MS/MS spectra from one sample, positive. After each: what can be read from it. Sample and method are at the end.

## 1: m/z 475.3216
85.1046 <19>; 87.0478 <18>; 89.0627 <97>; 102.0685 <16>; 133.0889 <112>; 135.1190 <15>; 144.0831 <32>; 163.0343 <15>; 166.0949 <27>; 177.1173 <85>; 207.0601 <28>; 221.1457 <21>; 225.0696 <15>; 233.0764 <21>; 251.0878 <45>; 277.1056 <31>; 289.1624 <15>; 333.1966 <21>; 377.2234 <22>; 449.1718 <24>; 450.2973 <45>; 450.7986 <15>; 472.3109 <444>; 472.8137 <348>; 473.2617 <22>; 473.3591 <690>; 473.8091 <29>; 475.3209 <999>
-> Tentative composition C27H43N2O5+. The call may need more than this one scan. RT 7.4 min.

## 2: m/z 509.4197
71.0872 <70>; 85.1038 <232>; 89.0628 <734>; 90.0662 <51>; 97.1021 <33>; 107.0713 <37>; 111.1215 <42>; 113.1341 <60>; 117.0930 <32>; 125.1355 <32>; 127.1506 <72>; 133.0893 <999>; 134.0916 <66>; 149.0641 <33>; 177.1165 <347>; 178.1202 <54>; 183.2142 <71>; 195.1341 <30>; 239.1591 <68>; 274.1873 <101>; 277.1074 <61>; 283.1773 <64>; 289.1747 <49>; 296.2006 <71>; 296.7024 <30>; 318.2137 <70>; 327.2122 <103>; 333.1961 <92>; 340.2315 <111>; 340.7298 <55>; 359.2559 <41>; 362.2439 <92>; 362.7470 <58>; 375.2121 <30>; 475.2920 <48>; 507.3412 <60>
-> Small ions: 113.1341 C8H17+, 71.0872 C5H11+. RT 7.4 min.

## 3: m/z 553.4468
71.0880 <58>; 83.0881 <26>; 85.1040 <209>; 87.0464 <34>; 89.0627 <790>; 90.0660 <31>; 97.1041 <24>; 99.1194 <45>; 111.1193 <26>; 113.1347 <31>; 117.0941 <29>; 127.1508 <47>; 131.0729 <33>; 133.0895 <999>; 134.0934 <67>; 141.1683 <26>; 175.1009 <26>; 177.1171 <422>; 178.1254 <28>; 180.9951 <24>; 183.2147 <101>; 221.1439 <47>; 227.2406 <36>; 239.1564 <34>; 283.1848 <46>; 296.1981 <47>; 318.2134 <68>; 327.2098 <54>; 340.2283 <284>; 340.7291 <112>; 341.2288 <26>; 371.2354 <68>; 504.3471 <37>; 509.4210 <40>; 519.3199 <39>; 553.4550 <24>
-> Tentative composition C28H61N2O8+. This ion alone may not settle the call. Much of the strong signal is not assigned to this ion. RT 7.5 min.

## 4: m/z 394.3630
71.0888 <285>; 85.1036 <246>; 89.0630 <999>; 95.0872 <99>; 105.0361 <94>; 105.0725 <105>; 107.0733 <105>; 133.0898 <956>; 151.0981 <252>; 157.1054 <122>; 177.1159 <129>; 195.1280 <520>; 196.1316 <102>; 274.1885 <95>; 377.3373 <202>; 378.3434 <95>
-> Mass differences fit NH3 to 377.3373. Small ions: 95.0872 C7H11+. RT 7.6 min.

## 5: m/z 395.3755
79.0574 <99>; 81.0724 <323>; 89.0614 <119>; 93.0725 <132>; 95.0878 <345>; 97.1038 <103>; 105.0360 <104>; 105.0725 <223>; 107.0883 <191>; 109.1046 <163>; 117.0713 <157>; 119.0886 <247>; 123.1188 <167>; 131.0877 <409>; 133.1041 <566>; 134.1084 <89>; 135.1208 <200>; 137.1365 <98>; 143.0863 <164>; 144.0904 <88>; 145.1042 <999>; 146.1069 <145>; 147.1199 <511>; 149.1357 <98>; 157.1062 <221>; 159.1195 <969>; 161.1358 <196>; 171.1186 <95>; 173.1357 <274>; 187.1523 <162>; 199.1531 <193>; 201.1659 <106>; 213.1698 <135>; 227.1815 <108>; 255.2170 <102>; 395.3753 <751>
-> Small ions: 123.1188 C9H15+, 89.0614 C4H9O2+. RT 7.8 min.

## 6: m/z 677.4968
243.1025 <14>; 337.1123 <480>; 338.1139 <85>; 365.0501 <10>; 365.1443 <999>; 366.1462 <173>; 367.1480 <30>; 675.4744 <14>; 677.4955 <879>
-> Tentative composition C38H70NaO8+. This ion alone may not settle the call. Much of the strong signal is not assigned to this ion. RT 7.8 min.

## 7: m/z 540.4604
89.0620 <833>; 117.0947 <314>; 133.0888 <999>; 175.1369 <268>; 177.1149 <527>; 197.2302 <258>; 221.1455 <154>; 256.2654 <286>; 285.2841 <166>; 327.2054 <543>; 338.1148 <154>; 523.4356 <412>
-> Tentative composition C32H62NO5+. This scan alone may not settle the call. RT 7.9 min.
Peaks: 256.2654 = C16H34NO+ | 523.4356 = C32H59O5+ (NH3 lost)

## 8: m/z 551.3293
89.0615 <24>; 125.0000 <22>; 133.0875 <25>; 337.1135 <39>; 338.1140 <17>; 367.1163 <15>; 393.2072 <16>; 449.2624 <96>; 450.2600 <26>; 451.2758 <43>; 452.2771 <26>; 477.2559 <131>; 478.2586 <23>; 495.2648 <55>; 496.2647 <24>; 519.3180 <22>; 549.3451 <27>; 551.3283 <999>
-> Ion C33H44FN2O4+, likely [M+H]+ of C33H43FN2O4; structure open. This scan alone may not settle the call. RT 8.5 min.
Peaks: 393.2072 = C25H29O4+ (C8H15FN2 lost) | 477.2559 = C29H34FN2O3+ (C4H10O lost) | 495.2648 = C29H36FN2O4+ (C4H8 lost) | 519.3180 = C32H43N2O4+ (CHF lost) | 551.3283 = precursor
Ranked candidates for C33H43FN2O4 [M+H]+: Cc1nc2c(cc(C3CCC(C)(C)CC3)n2C)c(-c2cc(F)c3c(c2C)CCCO3)c1C(OC(C)(C)C)C(=O)O 27% | other 73%

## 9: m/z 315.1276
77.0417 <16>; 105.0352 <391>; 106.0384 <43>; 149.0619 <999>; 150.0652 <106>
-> Tentative composition C18H19O5+. Much of the strong signal is not assigned to this ion. RT 8.6 min.

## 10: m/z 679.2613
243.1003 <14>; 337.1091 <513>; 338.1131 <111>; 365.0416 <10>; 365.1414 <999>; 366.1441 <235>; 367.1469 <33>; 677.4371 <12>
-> Tentative formulas, best first: C33H43O15+ 0.38. RT 8.7 min.

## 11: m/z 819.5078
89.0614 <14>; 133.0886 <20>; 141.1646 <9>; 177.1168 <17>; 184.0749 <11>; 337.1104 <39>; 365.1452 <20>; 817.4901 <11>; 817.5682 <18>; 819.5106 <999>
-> Small ions: 141.1646 C10H21+, 89.0614 C4H9O2+. Commonly read as 89.0614 (polyethylene glycol unit), though other structures fit. RT 8.7 min.

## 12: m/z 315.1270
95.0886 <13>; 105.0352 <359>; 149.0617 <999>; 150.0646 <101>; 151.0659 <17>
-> Likely Diethylene glycol dibenzoate, O=C(OCCOCCOC(=O)c1ccccc1)c1ccccc1 or a close isomer (C18H18O5, [M+H]+). RT 8.7 min.
Peaks: 105.0352 = C7H5O+ | 149.0617 = C9H9O2+ (C9H10O3 lost)
Ranked candidates for C18H18O5 [M+H]+: Diethylene glycol dibenzoate, O=C(OCCOCCOC(=O)c1ccccc1)c1ccccc1 42% | other 58%

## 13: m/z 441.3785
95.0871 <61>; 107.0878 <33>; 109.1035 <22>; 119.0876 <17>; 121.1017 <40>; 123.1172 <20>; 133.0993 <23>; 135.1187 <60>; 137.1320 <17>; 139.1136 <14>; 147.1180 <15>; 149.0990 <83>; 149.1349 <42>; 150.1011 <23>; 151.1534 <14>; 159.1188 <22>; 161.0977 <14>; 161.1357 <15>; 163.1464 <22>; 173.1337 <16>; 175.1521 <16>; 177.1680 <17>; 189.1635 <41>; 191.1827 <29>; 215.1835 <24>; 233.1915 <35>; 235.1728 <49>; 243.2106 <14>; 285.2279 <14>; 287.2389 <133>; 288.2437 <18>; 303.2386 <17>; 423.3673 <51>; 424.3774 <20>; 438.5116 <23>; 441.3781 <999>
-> The ion is C30H49O2+. This scan alone may not settle the call. RT 8.9 min.
Peaks: 95.0871 = C7H11+ | 119.0876 = C9H11+ | 121.1017 = C9H13+ | 123.1172 = C9H15+ | 135.1187 = C10H15+ | 137.1320 = C10H17+ | 139.1136 = C9H15O+ | 147.1180 = C11H15+ | 159.1188 = C12H15+ | 161.0977 = C11H13O+ | 173.1337 = C13H17+ | 189.1635 = C14H21+ | 233.1915 = C16H25O+ | 243.2106 = C18H27+ (C12H22O2 lost) | 287.2389 = C20H31O+ (C10H18O lost) | 423.3673 = C30H47O+ (H2O lost) | 441.3781 = precursor
Ranked candidates for C30H48O2 [M+H]+: 11-oxo-alpha-amyrin, CC1CCC2(C)CCC3(C)C(=CC(=O)C4C5(C)CCC(O)C(C)(C)C5CCC43C)C2C1C 12% | other 88%

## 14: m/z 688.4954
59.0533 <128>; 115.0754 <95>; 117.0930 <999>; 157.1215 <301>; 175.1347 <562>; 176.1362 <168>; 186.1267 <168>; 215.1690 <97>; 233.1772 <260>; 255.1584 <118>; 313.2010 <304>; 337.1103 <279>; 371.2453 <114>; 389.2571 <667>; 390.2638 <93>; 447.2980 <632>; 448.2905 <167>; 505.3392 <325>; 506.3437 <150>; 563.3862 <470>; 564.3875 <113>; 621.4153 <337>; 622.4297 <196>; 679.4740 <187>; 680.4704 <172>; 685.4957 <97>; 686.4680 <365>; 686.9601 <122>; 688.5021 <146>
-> Tentative composition C37H70NO10+. RT 9.0 min.
Peaks: 115.0754 = C6H11O2+ | 117.0930 = C6H13O2+ | 157.1215 = C9H17O2+ | 175.1347 = C9H19O3+ | 186.1267 = C13H16N+ | 233.1772 = C12H25O4+ | 255.1584 = C14H23O4+ | 313.2010 = C17H29O5+ | 371.2453 = C20H35O6+ | 389.2571 = C20H37O7+ | 447.2980 = C23H43O8+ | 448.2905 = C22H42NO8+ | 505.3392 = C26H49O9+ (C11H21NO lost) | 563.3862 = C29H55O10+ (C8H15N lost) | 622.4297 = C35H60NO8+ (C2H10O2 lost) | 688.5021 = precursor

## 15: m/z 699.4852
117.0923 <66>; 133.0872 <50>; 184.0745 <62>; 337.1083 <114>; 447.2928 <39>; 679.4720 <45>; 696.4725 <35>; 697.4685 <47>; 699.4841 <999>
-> Tentative composition C38H69NO8P+. What was isolated is the M+1 isotope of that ion. RT 9.1 min.

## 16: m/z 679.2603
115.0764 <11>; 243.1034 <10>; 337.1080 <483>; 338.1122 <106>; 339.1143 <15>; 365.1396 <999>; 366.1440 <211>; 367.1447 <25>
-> Tentative formulas, best first: C33H43O15+ 0.46. RT 9.2 min.

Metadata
Organism: Homo sapiens
Mass spectrometer: maXis
Preparation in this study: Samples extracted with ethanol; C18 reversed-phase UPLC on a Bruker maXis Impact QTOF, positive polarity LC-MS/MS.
Clinical group: healthy late preterm infant
Material: oral cavity swab
Method: C18 RP-UPLC maXis Impact positive mode
